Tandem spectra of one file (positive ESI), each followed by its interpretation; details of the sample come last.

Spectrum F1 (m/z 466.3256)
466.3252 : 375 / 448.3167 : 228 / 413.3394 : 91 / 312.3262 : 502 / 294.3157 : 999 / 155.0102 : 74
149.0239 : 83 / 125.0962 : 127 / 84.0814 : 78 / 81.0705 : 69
Mass differences fit H2O to 448.3167. Fragments with one fitting formula: 84.0814 C5H10N+, 81.0705 C6H9+. No confident formula. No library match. RT = 10.0 min

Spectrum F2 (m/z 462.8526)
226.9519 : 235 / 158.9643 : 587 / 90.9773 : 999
Probably not a sample metabolite as such: salt cluster ion, C4H8O10Cl2Na6K+. RT = 13.8 min

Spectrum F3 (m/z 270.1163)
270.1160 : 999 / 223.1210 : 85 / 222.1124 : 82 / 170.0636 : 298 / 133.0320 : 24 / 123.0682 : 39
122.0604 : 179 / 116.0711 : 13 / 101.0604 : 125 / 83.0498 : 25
Mass differences fit CH4S to 222.1124. Candidate ion formulas, none certain: C13H20NO3S+ (score 0.88, explains 93%). The first would be C13H19NO3S as [M+H]+. Assuming C13H20NO3S+: main product ions: 222.1124 C12H16NO3+, 170.0636 C8H12NOS+, 133.0320 C5H9O2S+, 122.0604 C7H8NO+, 116.0711 C5H10NO2+, 101.0604 C5H9O2+, 83.0498 C5H7O+. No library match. RT = 3.8 min

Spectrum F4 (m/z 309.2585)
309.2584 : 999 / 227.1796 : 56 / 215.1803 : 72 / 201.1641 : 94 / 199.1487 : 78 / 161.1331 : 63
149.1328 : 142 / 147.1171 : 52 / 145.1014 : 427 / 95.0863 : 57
Tentative composition C23H33+. Possibly formed in the source. RT = 8.4 min.
Peak formulas, by exact mass: 95.0863 = C7H11+; 145.1014 = C11H13+; 147.1171 = C11H15+; 149.1328 = C11H17+; 161.1331 = C12H17+; 199.1487 = C15H19+; 201.1641 = C15H21+; 215.1803 = C16H23+; 227.1796 = C17H23+; 309.2584 = precursor

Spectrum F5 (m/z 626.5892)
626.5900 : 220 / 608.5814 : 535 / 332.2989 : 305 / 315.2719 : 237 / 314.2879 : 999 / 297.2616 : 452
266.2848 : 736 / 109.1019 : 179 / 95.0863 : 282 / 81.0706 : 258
Ion C39H80NO2S+, likely [M+H]+ of C39H79NO2S; structure open. RT = 13.5 min.
Peak formulas, by exact mass: 81.0706 = C6H9+; 95.0863 = C7H11+; 109.1019 = C8H13+; 266.2848 = C18H36N+; 297.2616 = C19H37S+; 314.2879 = C19H40NS+; 315.2719 = C19H39OS+; 332.2989 = C19H42NOS+; 608.5814 = C39H78NOS+; 626.5900 = precursor

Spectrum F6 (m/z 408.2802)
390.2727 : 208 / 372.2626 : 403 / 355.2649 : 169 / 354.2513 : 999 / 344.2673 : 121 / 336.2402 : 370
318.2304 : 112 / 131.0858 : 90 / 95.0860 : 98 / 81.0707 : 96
Fragments with one fitting formula: 131.0858 C10H11+, 95.0860 C7H11+, 81.0707 C6H9+. No confident formula. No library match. RT = 7.5 min

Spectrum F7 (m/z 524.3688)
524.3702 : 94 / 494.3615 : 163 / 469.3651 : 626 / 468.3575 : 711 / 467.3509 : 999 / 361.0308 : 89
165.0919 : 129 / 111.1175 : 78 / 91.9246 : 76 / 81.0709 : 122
Fragments with one fitting formula: 165.0919 C10H13O2+, 111.1175 C8H15+. Candidate ion formulas, none certain: C28H50N3O6+ (score 0.09, explains 72%). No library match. RT = 10.9 min

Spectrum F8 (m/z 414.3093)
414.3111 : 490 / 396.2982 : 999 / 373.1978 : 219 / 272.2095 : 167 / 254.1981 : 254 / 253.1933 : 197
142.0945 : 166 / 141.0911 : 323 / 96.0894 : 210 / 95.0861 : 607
Tentative composition C27H41O3+. What was isolated is the M+1 isotope of that ion. RT = 6.3 min

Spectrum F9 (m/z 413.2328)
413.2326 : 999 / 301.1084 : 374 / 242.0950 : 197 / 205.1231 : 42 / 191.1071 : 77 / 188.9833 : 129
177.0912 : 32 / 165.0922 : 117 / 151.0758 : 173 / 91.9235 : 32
Fragments with one fitting formula: 165.0922 C10H13O2+. No confident formula. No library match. RT = 10.3 min

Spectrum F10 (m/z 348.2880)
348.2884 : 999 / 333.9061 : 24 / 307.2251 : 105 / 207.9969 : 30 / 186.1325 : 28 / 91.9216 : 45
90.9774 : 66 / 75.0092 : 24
Ion formula C20H39NNaO2+; adduct and structure open. This ion alone may not settle the call. RT = 10.3 min

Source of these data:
Sample origin: Mus musculus
Acquired on: Q Exactive
Preparation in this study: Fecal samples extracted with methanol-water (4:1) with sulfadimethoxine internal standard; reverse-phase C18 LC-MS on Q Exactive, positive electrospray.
Sample metadata: treatment: iron-enriched diet (0.6% Fe); health: healthy; material: feces; extract: methanol-water (4:1); time: day 96; method: C18 reverse phase, positive ESI, Q Exactive
Study: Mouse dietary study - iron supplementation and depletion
Tags: Dietary study, iron, metals
